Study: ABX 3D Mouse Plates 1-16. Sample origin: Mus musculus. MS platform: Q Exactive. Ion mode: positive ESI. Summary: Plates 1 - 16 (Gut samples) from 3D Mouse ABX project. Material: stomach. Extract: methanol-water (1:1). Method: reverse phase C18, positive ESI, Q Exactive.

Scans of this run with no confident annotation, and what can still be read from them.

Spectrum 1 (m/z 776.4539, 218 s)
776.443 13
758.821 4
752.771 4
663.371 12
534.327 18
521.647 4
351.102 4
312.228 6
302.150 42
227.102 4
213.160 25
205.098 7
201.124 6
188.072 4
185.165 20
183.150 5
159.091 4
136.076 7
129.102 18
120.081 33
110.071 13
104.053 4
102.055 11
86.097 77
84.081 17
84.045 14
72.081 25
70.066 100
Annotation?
C36H63N7NaO10+; most likely C36H63N7O10 as [M+Na]+. No structure assigned. This ion alone may not settle the call.
Peak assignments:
- 70.066 = C4H8N+
- 72.081 = C4H10N+
- 84.045 = C4H6NO+
- 84.081 = C5H10N+
- 86.097 = C5H12N+
- 102.055 = C4H8NO2+
- 110.071 = C5H8N3+
- 120.081 = C8H10N+
- 136.076 = C8H10NO+
- 183.150 = C10H19N2O+
- 185.165 = C10H21N2O+
- 188.072 = C11H10NO2+
- 205.098 = C11H13N2O2+
- 213.160 = C11H21N2O2+
- 302.150 = C16H20N3O3+

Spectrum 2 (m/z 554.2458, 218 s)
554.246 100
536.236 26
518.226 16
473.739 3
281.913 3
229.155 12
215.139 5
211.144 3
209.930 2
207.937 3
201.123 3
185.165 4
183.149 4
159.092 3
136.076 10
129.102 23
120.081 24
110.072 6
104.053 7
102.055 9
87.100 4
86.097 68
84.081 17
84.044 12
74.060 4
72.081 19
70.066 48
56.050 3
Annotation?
Mass differences fit H2O to 536.236, 2 H2O to 518.226. Low-mass fragments fit 136.076 C8H10NO+, 120.081 C8H10N+, 110.072 C5H8N3+, 102.055 C4H8NO2+, 86.097 C5H12N+, 84.081 C5H10N+, 84.044 C4H6NO+, 74.060 C3H8NO+, 72.081 C4H10N+, 70.066 C4H8N+. Possible markers: 120.081 (phenylalanine immonium), 86.097 (leucine or isoleucine immonium), 84.081 (lysine or pipecolate immonium). Ranked ion formulas (unconfirmed): C24H36N5O10+ 0.25. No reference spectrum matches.

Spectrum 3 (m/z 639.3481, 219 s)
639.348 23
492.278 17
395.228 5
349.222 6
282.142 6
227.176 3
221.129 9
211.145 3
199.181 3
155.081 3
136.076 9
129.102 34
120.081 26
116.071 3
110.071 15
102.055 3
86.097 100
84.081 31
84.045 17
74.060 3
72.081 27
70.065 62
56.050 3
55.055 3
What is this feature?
Low-mass fragments fit 136.076 C8H10NO+, 120.081 C8H10N+, 110.071 C5H8N3+, 86.097 C5H12N+, 84.081 C5H10N+, 84.045 C4H6NO+, 72.081 C4H10N+, 70.065 C4H8N+. Possible markers: 120.081 (phenylalanine immonium), 110.071 (histidine immonium), 86.097 (leucine or isoleucine immonium). Formula: undetermined. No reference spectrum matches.

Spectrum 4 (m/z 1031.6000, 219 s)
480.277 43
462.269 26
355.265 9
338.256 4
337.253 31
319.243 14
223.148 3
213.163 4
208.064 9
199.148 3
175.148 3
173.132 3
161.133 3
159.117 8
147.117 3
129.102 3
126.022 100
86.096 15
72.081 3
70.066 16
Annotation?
Low-mass fragments fit 159.117 C12H15+, 86.096 C5H12N+, 70.066 C4H8N+. Possible markers: 86.096 (leucine or isoleucine immonium), 70.066 (proline immonium). Formula: undetermined. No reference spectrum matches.

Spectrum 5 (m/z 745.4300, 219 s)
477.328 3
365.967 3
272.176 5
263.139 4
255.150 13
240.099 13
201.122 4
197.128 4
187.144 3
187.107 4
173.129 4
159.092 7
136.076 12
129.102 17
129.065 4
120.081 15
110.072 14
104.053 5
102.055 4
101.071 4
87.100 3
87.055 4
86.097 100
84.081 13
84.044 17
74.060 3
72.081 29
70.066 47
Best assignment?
Low-mass fragments fit 159.092 C10H11N2+, 136.076 C8H10NO+, 120.081 C8H10N+, 110.072 C5H8N3+, 86.097 C5H12N+, 84.081 C5H10N+, 84.044 C4H6NO+, 72.081 C4H10N+, 70.066 C4H8N+. Possible markers: 86.097 (leucine or isoleucine immonium), 84.044 (glutamate or glutamine fragment), 70.066 (proline immonium). Formula: undetermined. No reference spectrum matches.

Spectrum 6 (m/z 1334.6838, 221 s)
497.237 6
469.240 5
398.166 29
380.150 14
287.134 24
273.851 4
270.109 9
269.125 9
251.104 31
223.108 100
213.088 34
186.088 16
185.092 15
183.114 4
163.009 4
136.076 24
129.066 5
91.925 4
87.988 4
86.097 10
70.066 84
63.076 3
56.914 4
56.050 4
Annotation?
Low-mass fragments fit 136.076 C8H10NO+, 129.066 C5H9N2O2+, 86.097 C5H12N+, 70.066 C4H8N+. Possible markers: 136.076 (tyrosine immonium), 70.066 (proline immonium). Formula: undetermined. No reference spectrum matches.

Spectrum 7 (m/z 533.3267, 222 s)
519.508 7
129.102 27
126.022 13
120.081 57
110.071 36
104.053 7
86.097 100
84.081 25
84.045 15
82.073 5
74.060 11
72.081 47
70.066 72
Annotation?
Best ion formula, uncertain: C26H49N2O7S+. A better scan would help confirm this.
Candidates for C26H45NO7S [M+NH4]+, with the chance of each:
- 0.08 CC(CCC(=O)NCCS(=O)(=O)O)C1CCC2C3(O)CCC4CC(O)CCC4(C)C3CC(O)C12C
- 0.04 taurohyocholic acid, CC(CCC(=O)NCCS(=O)(=O)O)C1CCC2C3C(O)C(O)C4CC(O)CCC4(C)C3CCC12C
- 0.88 other
Peak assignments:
- 70.066 = C4H8N+
- 72.081 = C4H10N+
- 74.060 = C3H8NO+
- 84.045 = C4H6NO+
- 84.081 = C5H10N+
- 86.097 = C5H12N+
- 104.053 = C4H10NS+
- 120.081 = C8H10N+
- 126.022 = C2H8NO3S+

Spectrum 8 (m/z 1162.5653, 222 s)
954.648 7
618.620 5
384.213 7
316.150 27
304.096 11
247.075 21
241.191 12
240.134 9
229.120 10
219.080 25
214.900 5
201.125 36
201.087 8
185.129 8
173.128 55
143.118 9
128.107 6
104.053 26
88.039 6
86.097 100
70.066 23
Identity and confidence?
Low-mass fragments fit 143.118 C7H15N2O+, 128.107 C7H14NO+, 88.039 C3H6NO2+, 86.097 C5H12N+, 70.066 C4H8N+. Possible markers: 86.097 (leucine or isoleucine immonium), 70.066 (proline immonium). Formula: undetermined. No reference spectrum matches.

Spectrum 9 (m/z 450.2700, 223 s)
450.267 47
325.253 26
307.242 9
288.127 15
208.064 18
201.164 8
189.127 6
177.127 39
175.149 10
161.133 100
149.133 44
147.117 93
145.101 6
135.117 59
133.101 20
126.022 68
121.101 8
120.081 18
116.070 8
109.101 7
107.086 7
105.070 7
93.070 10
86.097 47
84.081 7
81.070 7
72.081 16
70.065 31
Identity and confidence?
[M+H-2H2O]+ of C25H43NO6S; a weak lead is CC(CC(=O)NCCS(=O)(=O)O)C1CCC2C3C(O)CC4CC(O)CCC4(C)C3CCC12C or something close to it. Likely class: Steroids and steroid derivatives.
Peak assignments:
- 70.065 = C4H8N+
- 72.081 = C4H10N+
- 81.070 = C6H9+
- 84.081 = C5H10N+
- 86.097 = C5H12N+
- 93.070 = C7H9+
- 105.070 = C8H9+
- 107.086 = C8H11+
- 109.101 = C8H13+
- 116.070 = C5H10NO2+
- 120.081 = C8H10N+
- 121.101 = C9H13+
- 126.022 = C2H8NO3S+
- 133.101 = C10H13+
- 135.117 = C10H15+
- 145.101 = C11H13+
- 147.117 = C11H15+
- 149.133 = C11H17+
- 161.133 = C12H17+
- 175.149 = C13H19+
- 177.127 = C12H17O+
- 189.127 = C13H17O+
- 201.164 = C15H21+
- 208.064 = C7H14NO4S+
- 288.127 = C13H22NO4S+
- 307.242 = C23H31+
- 325.253 = C23H33O+
- 450.267 = precursor

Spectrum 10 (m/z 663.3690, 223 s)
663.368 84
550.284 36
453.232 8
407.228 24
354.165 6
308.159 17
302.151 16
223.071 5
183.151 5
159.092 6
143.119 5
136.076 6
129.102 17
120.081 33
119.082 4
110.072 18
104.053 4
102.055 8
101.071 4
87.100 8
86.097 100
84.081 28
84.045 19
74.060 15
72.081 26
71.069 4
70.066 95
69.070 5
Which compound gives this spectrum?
C30H52N6NaO9+; most likely C30H52N6O9 as [M+Na]+. No structure assigned. This ion alone may not settle the call.
Peak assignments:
- 69.070 = C5H9+
- 70.066 = C4H8N+
- 72.081 = C4H10N+
- 74.060 = C3H8NO+
- 84.045 = C4H6NO+
- 84.081 = C5H10N+
- 86.097 = C5H12N+
- 101.071 = C4H9N2O+
- 102.055 = C4H8NO2+
- 110.072 = C5H8N3+
- 119.082 = C4H11N2O2+
- 120.081 = C8H10N+
- 136.076 = C8H10NO+
- 143.119 = C7H15N2O+
- 159.092 = C10H11N2+
- 302.151 = C16H20N3O3+
- 308.159 = C13H23N3NaO4+
- 354.165 = C14H25N3NaO6+
- 550.284 = C24H41N5NaO8+
- 663.368 = precursor

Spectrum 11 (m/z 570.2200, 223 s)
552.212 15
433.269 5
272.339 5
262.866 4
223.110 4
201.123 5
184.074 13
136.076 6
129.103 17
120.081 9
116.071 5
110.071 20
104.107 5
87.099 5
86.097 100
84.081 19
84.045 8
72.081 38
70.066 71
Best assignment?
Low-mass fragments fit 136.076 C8H10NO+, 120.081 C8H10N+, 110.071 C5H8N3+, 86.097 C5H12N+, 84.081 C5H10N+, 84.045 C4H6NO+, 72.081 C4H10N+, 70.066 C4H8N+. Possible markers: 110.071 (histidine immonium), 84.081 (lysine or pipecolate immonium), 70.066 (proline immonium). Ranked ion formulas (unconfirmed): C25H37N3O10P+ 0.13; C27H32N5O9+ 0.12. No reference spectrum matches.

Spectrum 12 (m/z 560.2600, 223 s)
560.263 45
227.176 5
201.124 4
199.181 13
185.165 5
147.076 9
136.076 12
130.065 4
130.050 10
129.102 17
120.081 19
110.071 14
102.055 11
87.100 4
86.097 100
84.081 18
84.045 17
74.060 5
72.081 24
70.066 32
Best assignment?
Low-mass fragments fit 147.076 C5H11N2O3+, 136.076 C8H10NO+, 130.050 C5H8NO3+, 120.081 C8H10N+, 110.071 C5H8N3+, 102.055 C4H8NO2+, 86.097 C5H12N+, 84.081 C5H10N+, 84.045 C4H6NO+, 72.081 C4H10N+, 70.066 C4H8N+. Possible markers: 120.081 (phenylalanine immonium), 86.097 (leucine or isoleucine immonium), 84.081 (lysine or pipecolate immonium). Ranked ion formulas (unconfirmed): C28H38N3O9+ 0.22. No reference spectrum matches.

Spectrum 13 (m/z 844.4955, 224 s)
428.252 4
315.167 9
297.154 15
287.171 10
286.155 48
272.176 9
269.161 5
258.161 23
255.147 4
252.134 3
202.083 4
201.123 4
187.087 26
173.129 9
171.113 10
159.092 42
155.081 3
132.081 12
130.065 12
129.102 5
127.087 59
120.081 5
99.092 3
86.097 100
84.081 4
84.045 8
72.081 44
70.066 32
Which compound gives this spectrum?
Best ion formula, uncertain: C41H66N9O10+. A better scan would help confirm this.
Peak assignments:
- 70.066 = C4H8N+
- 72.081 = C4H10N+
- 84.045 = C4H6NO+
- 84.081 = C5H10N+
- 86.097 = C5H12N+
- 120.081 = C8H10N+
- 127.087 = C6H11N2O+
- 130.065 = C9H8N+
- 132.081 = C9H10N+
- 159.092 = C10H11N2+
- 171.113 = C8H15N2O2+
- 173.129 = C8H17N2O2+
- 187.087 = C11H11N2O+
- 201.123 = C9H17N2O3+
- 258.161 = C15H20N3O+
- 269.161 = C12H21N4O3+
- 272.176 = C16H22N3O+
- 286.155 = C16H20N3O2+
- 287.171 = C12H23N4O4+
- 297.154 = C12H25O8+

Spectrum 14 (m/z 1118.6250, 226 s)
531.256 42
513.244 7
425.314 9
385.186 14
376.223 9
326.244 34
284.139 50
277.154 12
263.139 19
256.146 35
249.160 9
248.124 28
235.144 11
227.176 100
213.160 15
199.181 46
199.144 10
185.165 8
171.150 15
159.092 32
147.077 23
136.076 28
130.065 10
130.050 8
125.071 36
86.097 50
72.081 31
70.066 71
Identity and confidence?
Best ion formula, uncertain: C56H84N11O13+. Likely class: Polypeptides.
Peak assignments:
- 70.066 = C4H8N+
- 72.081 = C4H10N+
- 86.097 = C5H12N+
- 125.071 = C6H9N2O+
- 130.050 = C5H8NO3+
- 130.065 = C9H8N+
- 136.076 = C8H10NO+
- 147.077 = C5H11N2O3+
- 159.092 = C10H11N2+
- 171.150 = C9H19N2O+
- 185.165 = C10H21N2O+
- 199.144 = C10H19N2O2+
- 199.181 = C11H23N2O+
- 213.160 = C11H21N2O2+
- 227.176 = C12H23N2O2+
- 235.144 = C13H19N2O2+
- 248.124 = C9H18N3O5+
- 249.160 = C14H21N2O2+
- 256.146 = C15H18N3O+
- 263.139 = C14H19N2O3+
- 277.154 = C15H21N2O3+
- 284.139 = C16H18N3O2+
- 326.244 = C17H32N3O3+
- 376.223 = C20H30N3O4+

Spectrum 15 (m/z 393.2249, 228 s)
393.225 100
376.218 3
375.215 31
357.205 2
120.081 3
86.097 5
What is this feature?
Mass differences fit H2O to 375.215. Low-mass fragments fit 120.081 C8H10N+, 86.097 C5H12N+. Possible markers: 86.097 (leucine or isoleucine immonium). Formula: undetermined. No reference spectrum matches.

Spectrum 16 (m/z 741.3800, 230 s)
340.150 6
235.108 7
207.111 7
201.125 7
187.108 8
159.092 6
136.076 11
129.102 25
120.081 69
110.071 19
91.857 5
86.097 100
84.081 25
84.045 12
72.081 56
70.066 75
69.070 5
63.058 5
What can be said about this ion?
Low-mass fragments fit 159.092 C10H11N2+, 136.076 C8H10NO+, 120.081 C8H10N+, 110.071 C5H8N3+, 86.097 C5H12N+, 84.081 C5H10N+, 84.045 C4H6NO+, 72.081 C4H10N+, 70.066 C4H8N+. Possible markers: 120.081 (phenylalanine immonium), 110.071 (histidine immonium), 86.097 (leucine or isoleucine immonium). Formula: undetermined. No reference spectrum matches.

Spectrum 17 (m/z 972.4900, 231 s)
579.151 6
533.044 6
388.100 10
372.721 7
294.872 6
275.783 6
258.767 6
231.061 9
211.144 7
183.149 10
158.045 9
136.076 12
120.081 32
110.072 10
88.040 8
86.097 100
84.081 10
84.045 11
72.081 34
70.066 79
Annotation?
Best ion formula, uncertain: C50H67N8O12+. The selected precursor is its M+1 isotope peak.

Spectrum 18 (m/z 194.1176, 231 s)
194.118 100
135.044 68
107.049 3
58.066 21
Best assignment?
[M]+ of C11H16NO2; best candidate, uncertain: (4-carboxyphenyl)methyl-trimethylazanium, C[N+](C)(C)Cc1ccc(C(=O)O)cc1.
Candidates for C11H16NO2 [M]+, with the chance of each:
- 0.58 (4-carboxyphenyl)methyl-trimethylazanium, C[N+](C)(C)Cc1ccc(C(=O)O)cc1
- 0.06 (3-carboxyphenyl)methyl-trimethylazanium, C[N+](C)(C)Cc1cccc(C(=O)O)c1
- 0.36 other
Peak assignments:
- 58.066 = C3H8N+
- 107.049 = C7H7O+ loss of C4H9NO
- 135.044 = C8H7O2+ loss of C3H9N
- 194.118 = precursor

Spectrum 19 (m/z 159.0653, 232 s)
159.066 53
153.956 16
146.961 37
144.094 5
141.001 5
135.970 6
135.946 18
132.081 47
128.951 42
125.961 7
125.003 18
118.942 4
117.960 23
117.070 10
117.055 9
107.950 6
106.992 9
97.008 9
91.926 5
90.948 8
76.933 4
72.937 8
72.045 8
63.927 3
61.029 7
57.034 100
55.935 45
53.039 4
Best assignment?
Best ion formula, uncertain: C7H11O4+.
